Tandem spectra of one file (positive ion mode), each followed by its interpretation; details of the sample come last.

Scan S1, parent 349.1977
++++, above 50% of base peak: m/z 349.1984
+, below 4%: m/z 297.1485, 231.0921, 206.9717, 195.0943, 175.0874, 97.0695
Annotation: Ion formula C18H30NaO5+; adduct and structure open. Another ion of the same compound would help confirm this. RT = 4.9 min

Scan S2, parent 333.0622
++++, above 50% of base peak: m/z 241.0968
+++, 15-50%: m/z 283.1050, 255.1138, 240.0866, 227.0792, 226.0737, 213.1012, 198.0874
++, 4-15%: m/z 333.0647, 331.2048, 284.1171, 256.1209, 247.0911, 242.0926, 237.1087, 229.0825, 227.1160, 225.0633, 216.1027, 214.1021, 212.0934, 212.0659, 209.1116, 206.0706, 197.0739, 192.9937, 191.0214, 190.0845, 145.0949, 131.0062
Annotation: Ion formula C12H14N4NaO4S+; adduct and structure open. Another ion of the same compound would help confirm this. RT = 3.8 min

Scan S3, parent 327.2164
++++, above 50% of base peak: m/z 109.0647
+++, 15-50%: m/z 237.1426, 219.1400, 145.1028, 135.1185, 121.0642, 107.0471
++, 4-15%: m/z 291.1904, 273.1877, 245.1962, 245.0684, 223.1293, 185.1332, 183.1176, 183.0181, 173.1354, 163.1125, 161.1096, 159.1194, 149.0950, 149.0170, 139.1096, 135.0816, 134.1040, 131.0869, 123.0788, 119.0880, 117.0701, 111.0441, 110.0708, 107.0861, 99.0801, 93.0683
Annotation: Tentative composition C18H31O5+. This spectrum alone may not be enough to confirm it. RT = 4.3 min.
Peak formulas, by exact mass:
m/z 163.1125 C11H15O+
m/z 121.0642 C8H9O+
m/z 117.0701 C9H9+
m/z 111.0441 C6H7O2+
m/z 109.0647 C7H9O+
m/z 107.0861 C8H11+
m/z 99.0801 C6H11O+

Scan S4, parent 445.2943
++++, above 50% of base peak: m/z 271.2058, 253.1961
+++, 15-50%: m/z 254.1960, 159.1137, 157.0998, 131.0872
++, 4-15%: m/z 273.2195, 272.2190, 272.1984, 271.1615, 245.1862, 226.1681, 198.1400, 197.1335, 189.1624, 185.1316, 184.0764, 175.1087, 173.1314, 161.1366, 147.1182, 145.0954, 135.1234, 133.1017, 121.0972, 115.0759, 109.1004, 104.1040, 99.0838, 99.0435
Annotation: Tentative composition C27H41O5+. This spectrum alone may not be enough to confirm it. RT = 6.6 min.
Peak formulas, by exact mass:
m/z 271.2058 C19H27O+
m/z 253.1961 C19H25+
m/z 185.1316 C14H17+
m/z 133.1017 C10H13+
m/z 115.0759 C6H11O2+
m/z 109.1004 C8H13+
m/z 99.0435 C5H7O2+

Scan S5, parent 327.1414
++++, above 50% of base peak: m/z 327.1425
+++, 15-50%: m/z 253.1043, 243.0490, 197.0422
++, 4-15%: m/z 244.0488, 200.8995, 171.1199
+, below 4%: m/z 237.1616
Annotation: Ion formula C14H24NaO7+; adduct and structure open. Another ion of the same compound would help confirm this. RT = 5.4 min

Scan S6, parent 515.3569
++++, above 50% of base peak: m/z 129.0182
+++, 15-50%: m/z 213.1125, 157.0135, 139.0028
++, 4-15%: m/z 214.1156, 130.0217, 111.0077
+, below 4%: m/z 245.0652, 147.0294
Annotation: Likely Butyryl trihexyl citrate, CCCCCCOC(=O)CC(CC(=O)OCCCCCC)(OC(=O)CCC)C(=O)OCCCCCC (C28H50O8, [M+H]+). Class: Carboxylic acids and derivatives. RT = 9.3 min.
Possible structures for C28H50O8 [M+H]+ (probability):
Butyryl trihexyl citrate, CCCCCCOC(=O)CC(CC(=O)OCCCCCC)(OC(=O)CCC)C(=O)OCCCCCC (81%)
none of these (19%)
Peak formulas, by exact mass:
m/z 213.1125 C11H17O4+
m/z 157.0135 C6H5O5+
m/z 129.0182 C5H5O4+
m/z 111.0077 C5H3O3+

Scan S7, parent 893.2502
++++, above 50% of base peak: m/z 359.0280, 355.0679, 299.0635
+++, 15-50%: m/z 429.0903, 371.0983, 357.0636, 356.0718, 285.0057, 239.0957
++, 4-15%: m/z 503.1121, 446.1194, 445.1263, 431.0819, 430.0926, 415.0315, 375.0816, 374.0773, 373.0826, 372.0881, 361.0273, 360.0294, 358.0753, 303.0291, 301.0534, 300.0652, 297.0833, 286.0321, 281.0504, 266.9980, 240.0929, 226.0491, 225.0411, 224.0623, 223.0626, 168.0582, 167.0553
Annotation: Likely siloxane background ion. RT = 10.0 min

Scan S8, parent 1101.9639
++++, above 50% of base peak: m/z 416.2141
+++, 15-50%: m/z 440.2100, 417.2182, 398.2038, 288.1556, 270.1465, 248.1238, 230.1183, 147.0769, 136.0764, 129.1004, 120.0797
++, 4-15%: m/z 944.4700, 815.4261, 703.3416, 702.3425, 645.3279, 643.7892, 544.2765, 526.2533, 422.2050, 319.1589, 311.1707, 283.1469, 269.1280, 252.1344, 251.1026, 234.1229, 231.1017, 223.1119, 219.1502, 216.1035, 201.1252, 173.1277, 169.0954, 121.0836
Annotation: Small ions: 136.0764 C8H10NO+. Commonly read as 136.0764 (tyrosine immonium), though other structures fit. RT = 5.5 min

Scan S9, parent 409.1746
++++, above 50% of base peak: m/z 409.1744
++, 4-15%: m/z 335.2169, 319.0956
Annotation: Tentative composition C21H26N2NaO5+. Another ion of the same compound would help confirm this. RT = 5.7 min.
Peak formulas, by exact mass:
m/z 409.1744 precursor
m/z 319.0956 C18H16NaO4+ (loss of C3H10N2O)

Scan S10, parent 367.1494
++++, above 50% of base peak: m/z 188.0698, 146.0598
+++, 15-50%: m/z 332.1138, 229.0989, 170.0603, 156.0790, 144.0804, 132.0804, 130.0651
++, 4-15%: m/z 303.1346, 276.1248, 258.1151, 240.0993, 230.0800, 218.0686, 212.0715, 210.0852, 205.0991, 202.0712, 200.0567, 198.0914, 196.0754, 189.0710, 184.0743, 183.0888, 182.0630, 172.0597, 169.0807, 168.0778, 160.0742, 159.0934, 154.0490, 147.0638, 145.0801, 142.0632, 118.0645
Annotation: Likely 1-beta-D-Glucopyranosyl-L-tryptophan, NC(Cc1cn(C2OC(CO)C(O)C(O)C2O)c2ccccc12)C(=O)O (C17H22N2O7, [M+H]+). Class: Nucleoside and nucleotide analogues. RT = 0.7 min.
Possible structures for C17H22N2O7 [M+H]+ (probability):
1-beta-D-Glucopyranosyl-L-tryptophan, NC(Cc1cn(C2OC(CO)C(O)C(O)C2O)c2ccccc12)C(=O)O (70%)
Tryptophan 2-C-mannoside, NC(Cc1c(C2OC(CO)C(O)C(O)C2O)[nH]c2ccccc12)C(=O)O (9%)
none of these (21%)
Peak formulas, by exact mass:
m/z 332.1138 C17H18NO6+ (loss of H2O + NH3)
m/z 303.1346 C16H19N2O4+ (loss of CH2O2 + H2O)
m/z 230.0800 C13H12NO3+
m/z 218.0686 C11H10N2O3+•
m/z 202.0712 C8H12NO5+
m/z 198.0914 C13H12NO+
m/z 196.0754 C13H10NO+
m/z 188.0698 C11H10NO2+
m/z 172.0597 C7H10NO4+
m/z 170.0603 C11H8NO+
m/z 154.0490 C7H8NO3+
m/z 146.0598 C9H8NO+
m/z 144.0804 C10H10N+
m/z 132.0804 C9H10N+
m/z 130.0651 C9H8N+ indolylmethyl (quinolinium)
m/z 118.0645 C8H8N+

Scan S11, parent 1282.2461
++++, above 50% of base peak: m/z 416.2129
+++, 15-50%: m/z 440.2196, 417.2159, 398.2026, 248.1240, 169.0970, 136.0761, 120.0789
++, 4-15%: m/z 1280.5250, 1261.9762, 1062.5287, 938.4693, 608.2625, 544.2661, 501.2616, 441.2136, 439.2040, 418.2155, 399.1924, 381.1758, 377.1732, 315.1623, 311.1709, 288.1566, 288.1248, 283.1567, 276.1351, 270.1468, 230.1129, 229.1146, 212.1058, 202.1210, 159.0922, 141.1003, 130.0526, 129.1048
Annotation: Small ions: 159.0922 C10H11N2+, 136.0761 C8H10NO+. Commonly read as 136.0761 (tyrosine immonium), though other structures fit. RT = 5.9 min

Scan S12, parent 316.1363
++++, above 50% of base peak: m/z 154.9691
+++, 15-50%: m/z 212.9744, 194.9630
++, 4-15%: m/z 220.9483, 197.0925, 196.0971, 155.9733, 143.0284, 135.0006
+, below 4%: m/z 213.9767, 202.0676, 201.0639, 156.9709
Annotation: Ion formula C12H23NNaO7+; adduct and structure open. A better scan would help confirm this. Much of the strong signal is not assigned to this ion. RT = 0.4 min

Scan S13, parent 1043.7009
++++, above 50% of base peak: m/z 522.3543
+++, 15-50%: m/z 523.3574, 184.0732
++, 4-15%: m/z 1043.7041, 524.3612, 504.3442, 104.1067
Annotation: Ion formula C52H105N2O14P2+; adduct and structure open. Much of the strong signal is not assigned to this ion. RT = 6.8 min

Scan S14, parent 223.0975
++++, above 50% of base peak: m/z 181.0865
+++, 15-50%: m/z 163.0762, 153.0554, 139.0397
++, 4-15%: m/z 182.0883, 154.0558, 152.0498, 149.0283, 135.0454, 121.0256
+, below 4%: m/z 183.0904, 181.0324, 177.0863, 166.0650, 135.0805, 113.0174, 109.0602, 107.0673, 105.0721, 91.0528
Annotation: Tentative composition C12H15O4+. A better scan would help confirm this. RT = 4.6 min.
Peak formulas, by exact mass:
m/z 181.0865 C10H13O3+ (loss of C2H2O)
m/z 163.0762 C10H11O2+ (loss of C2H4O2)
m/z 153.0554 C8H9O3+ (loss of C4H6O)
m/z 139.0397 C7H7O3+ (loss of C5H8O)

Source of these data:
Organism: Homo sapiens
MS platform: maXis
Material: plasma
Study: S aureus infection biomarkers
